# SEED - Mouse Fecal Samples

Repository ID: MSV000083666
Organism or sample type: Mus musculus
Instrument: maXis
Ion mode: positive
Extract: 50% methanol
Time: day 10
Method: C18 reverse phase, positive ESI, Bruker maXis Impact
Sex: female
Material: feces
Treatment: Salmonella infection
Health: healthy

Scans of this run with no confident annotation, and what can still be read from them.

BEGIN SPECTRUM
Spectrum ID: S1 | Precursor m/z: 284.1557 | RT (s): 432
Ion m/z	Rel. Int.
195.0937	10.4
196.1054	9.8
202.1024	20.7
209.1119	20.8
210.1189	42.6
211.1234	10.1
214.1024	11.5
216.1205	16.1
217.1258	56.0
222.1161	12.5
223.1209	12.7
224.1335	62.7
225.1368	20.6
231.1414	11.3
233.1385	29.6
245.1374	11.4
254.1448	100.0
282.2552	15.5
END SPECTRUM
Mass differences fit CH2O to 254.1448, C2H4O2 to 224.1335. Formula: undetermined. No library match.

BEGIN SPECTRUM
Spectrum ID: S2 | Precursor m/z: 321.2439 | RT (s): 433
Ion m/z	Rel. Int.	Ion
107.0876	2.3
149.1342	2.4	C11H17+
321.2441	100.0	C18H34NaO3+ (precursor)
END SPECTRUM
Tentatively 10-Oxooctadecanoic acid, CCCCCCCCC(=O)CCCCCCCCC(=O)O (C18H34O3, [M+Na]+). Class: Fatty Acyls. Another ion of the same compound would help confirm this.

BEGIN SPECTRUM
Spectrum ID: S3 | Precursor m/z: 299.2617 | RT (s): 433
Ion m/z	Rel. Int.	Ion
67.0564	13.5
71.0879	42.5
79.0552	18.3	C6H7+
81.0715	96.3	C6H9+
83.0872	16.0	C6H11+
93.0719	12.5
95.0873	65.8	C7H11+
97.1023	18.8	C7H13+
107.0873	33.8	C8H11+
109.1025	57.8	C8H13+
119.0861	19.7	C9H11+
121.1037	12.8
123.1187	65.5	C9H15+
133.1031	23.4	C10H13+
141.1294	100.0	C9H17O+
147.1191	19.3
161.1342	12.9	C12H17+
245.2293	16.2	C18H29+ loss of 3 H2O
END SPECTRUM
Tentatively 10-Oxooctadecanoic acid, CCCCCCCCC(=O)CCCCCCCCC(=O)O (C18H34O3, [M+H]+).
Candidates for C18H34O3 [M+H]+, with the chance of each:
- 10-Oxooctadecanoic acid, CCCCCCCCC(=O)CCCCCCCCC(=O)O: 65%
- none of these: 35%
